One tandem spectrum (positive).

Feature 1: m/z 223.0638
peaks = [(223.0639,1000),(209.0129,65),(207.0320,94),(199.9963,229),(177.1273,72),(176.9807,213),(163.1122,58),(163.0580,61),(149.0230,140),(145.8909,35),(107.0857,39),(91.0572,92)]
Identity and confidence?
Ion formula probably C9H19S3+. A better scan would help confirm this. RT = 489 s

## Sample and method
Source given for the study: environmental samples
Instrument: Q Exactive
This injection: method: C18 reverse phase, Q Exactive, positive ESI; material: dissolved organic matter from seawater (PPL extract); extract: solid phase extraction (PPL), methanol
Study: Lab ETNP 2017 and 2018
Tags: DOM, marine metabolomes
